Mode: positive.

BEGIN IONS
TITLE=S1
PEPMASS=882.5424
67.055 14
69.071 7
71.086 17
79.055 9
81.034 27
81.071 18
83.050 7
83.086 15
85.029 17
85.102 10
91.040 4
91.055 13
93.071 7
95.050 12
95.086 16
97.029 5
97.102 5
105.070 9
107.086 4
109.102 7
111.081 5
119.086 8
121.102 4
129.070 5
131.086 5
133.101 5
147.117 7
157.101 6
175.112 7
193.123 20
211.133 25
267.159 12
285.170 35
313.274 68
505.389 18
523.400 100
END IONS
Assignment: Ion C43H80NO17+, likely [M+NH4]+ of C43H76O17; structure open. Energy setting: 27.5.
Peaks: 67.055 C5H7+ | 69.071 C5H9+ | 71.086 C5H11+ | 79.055 C6H7+ | 81.034 C5H5O+ | 81.071 C6H9+ | 83.050 C5H7O+ | 83.086 C6H11+ | 85.029 C4H5O2+ | 85.102 C6H13+ | 91.040 C3H7O3+ | 91.055 C7H7+ | 93.071 C7H9+ | 95.050 C6H7O+ | 95.086 C7H11+ | 97.029 C5H5O2+ | 97.102 C7H13+ | 105.070 C8H9+ | 109.102 C8H13+ | 111.081 C7H11O+ | 119.086 C9H11+ | 121.102 C9H13+ | 129.070 C10H9+ | 131.086 C10H11+ | 133.101 C10H13+ | 147.117 C11H15+ | 157.101 C12H13+ | 175.112 C12H15O+ | 193.123 C12H17O2+ | 211.133 C12H19O3+ | 267.159 C15H23O4+ | 285.170 C15H25O5+ | 313.274 C19H37O3+ | 505.389 C31H53O5+ | 523.400 C31H55O6+

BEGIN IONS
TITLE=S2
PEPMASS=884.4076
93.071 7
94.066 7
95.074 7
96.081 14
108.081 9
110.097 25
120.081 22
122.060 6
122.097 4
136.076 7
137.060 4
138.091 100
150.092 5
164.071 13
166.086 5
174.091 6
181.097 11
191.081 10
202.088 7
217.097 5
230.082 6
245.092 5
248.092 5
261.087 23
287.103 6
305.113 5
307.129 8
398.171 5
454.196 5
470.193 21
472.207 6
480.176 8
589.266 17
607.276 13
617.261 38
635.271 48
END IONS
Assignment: Ion formula probably C47H58N5O12+. Energy setting: 27.5.
Peaks: 93.071 C7H9+ | 94.066 C6H8N+ | 96.081 C6H10N+ | 108.081 C7H10N+ | 110.097 C7H12N+ | 120.081 C8H10N+ | 122.060 C7H8NO+ | 122.097 C8H12N+ | 136.076 C8H10NO+ | 137.060 C8H9O2+ | 138.091 C8H12NO+ | 150.092 C9H12NO+ | 164.071 C9H10NO2+ | 166.086 C9H12NO2+ | 174.091 C11H12NO+ | 181.097 C9H13N2O2+ | 191.081 C10H11N2O2+ | 217.097 C12H13N2O2+ | 230.082 C13H12NO3+ | 245.092 C13H13N2O3+ | 248.092 C13H14NO4+ | 261.087 C13H13N2O4+ | 287.103 C15H15N2O4+ | 305.113 C15H17N2O5+ | 307.129 C15H19N2O5+ | 398.171 C21H24N3O5+ | 472.207 C36H26N+ | 635.271 C33H39N4O9+

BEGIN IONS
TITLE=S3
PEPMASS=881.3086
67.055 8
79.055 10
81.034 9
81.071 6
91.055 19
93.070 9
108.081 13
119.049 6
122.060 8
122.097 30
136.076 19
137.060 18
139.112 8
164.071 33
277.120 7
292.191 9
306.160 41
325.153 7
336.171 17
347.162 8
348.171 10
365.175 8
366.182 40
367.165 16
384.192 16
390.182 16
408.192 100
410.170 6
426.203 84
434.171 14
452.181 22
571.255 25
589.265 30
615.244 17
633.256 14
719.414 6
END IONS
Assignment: Low-mass fragments fit 139.112 C9H15O+, 136.076 C8H10NO+, 122.097 C8H12N+, 122.060 C7H8NO+, 108.081 C7H10N+, 93.070 C7H9+, 91.055 C7H7+, 79.055 C6H7+. No confident formula. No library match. Energy setting: 27.5.

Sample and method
Source given for the study: Adiantum capillus-veneris
Acquired on: Q Exactive
Data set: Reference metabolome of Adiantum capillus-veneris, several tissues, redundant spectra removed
